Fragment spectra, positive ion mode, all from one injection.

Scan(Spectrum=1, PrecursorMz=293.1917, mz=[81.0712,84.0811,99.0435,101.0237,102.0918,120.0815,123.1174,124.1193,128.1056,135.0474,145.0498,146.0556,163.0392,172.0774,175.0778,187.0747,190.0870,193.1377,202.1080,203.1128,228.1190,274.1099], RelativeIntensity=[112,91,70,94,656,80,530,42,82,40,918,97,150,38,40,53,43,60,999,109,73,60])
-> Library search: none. No confident formula. By mass alone: 123.1174 C9H15+, 102.0918 C5H12NO+, 84.0811 C5H10N+. It comes off at 189 s.

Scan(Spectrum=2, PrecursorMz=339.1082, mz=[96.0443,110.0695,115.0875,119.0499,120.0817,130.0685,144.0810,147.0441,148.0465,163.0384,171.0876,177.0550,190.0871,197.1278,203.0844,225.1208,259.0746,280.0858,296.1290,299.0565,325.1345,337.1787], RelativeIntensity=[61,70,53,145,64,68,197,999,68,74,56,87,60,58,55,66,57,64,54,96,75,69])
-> C16H19O8+; most likely C16H18O8 as [M+H]+. No structure assigned. It comes off at 190 s.
Fragment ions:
- 119.0499: C8H7O+
- 147.0441: C9H7O2+ (loss of C7H12O6)
- 163.0384: C9H7O3+ (loss of C7H12O5)
- 177.0550: C10H9O3+ (loss of C6H10O5)

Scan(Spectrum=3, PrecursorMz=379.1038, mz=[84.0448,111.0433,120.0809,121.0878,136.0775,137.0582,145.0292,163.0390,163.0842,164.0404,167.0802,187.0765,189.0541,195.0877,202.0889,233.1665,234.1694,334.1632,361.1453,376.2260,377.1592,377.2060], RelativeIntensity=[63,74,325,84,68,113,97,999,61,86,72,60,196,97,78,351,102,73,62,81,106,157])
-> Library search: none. No confident formula. By mass alone: 120.0809 C8H10N+, 84.0448 C4H6NO+. Often a marker: 120.0809 (phenylalanine immonium); isomers are possible. It comes off at 191 s.

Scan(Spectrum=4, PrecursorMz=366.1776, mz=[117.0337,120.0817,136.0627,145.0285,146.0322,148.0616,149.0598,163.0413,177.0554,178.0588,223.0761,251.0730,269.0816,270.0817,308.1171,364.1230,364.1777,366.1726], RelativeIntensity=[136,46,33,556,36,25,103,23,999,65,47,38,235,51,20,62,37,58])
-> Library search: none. No confident formula. It comes off at 191 s.

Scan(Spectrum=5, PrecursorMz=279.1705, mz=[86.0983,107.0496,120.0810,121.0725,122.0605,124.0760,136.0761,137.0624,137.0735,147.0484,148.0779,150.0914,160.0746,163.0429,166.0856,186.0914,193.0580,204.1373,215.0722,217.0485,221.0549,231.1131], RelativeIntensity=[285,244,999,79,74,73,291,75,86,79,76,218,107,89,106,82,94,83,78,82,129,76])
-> C15H23N2O3+; most likely C15H22N2O3 as [M+H]+. No structure assigned. It comes off at 196 s.
Fragment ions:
- 107.0496: C7H7O+ (loss of C8H16N2O2)
- 120.0810: C8H10N+ (loss of C7H13NO3)
- 122.0605: C7H8NO+ (loss of C8H15NO2)
- 124.0760: C7H10NO+ (loss of C8H13NO2)
- 136.0761: C8H10NO+ (loss of C7H13NO2)
- 150.0914: C9H12NO+ (loss of C6H11NO2)
- 166.0856: C9H12NO2+ (loss of C6H11NO)
- 186.0914: C12H12NO+ (loss of C3H11NO2)
- 231.1131: C13H15N2O2+ (loss of C2H8O)

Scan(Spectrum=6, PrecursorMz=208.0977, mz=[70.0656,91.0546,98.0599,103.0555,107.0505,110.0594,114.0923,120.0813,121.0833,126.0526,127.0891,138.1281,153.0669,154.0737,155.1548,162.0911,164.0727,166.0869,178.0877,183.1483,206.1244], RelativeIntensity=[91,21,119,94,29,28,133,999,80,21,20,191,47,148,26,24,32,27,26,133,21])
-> [M+H]+ of C11H13NO3, probably N-acetylphenylalanine, CC(=O)NC(Cc1ccccc1)C(=O)O. It comes off at 200 s.
Fragment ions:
- 70.0656: C4H8N+ (loss of C7H6O3)
- 98.0599: C5H8NO+ (loss of C6H6O2)
- 120.0813: C8H10N+ phenylalanine immonium
Possible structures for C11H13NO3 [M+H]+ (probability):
- N-acetylphenylalanine, CC(=O)NC(Cc1ccccc1)C(=O)O: 0.71
- other: 0.29

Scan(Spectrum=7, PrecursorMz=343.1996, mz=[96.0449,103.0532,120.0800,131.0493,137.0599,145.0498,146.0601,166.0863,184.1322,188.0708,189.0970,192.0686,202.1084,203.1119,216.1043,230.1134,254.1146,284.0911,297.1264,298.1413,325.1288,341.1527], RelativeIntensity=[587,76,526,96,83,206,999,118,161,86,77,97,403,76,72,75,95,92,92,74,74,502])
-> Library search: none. No confident formula. By mass alone: 96.0449 C5H6NO+. It comes off at 206 s.

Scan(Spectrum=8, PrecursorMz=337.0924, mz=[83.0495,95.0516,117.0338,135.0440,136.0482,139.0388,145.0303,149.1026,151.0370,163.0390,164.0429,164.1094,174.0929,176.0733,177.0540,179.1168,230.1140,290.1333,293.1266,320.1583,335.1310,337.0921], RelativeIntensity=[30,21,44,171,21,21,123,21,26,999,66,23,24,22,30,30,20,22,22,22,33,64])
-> The ion is C16H17O8+. A better scan would help confirm this. It comes off at 209 s.
Fragment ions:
- 117.0338: C8H5O+
- 135.0440: C8H7O2+
- 163.0390: C9H7O3+ (loss of C7H10O5)
- 337.0921: C16H17O8+ precursor
Possible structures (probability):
- Chlorogenic Acid, O=C(C=Cc1ccc(O)c(O)c1)OC1CC(O)(C(=O)O)CC(O)C1O as [M+H-H2O]+: 0.09
- O=C(C=Cc1ccc(O)c(O)c1)OC1CC(O)(C(=O)O)C=CC1O as [M+H]+: 0.03
- other: 0.88

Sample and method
Source given for the study: food fermentation metagenome
Instrument: maXis
Preparation in this study: Standard ethanol extraction; C18 reversed-phase UHPLC; Bruker maXis Impact QTOF, positive mode data-dependent MS/MS.
Method: C18 UHPLC, positive mode, maXis Impact
Material: Coffee, iced, unsweetened, Starbucks
Extract: ethanol
Beverage type: coffee
Study: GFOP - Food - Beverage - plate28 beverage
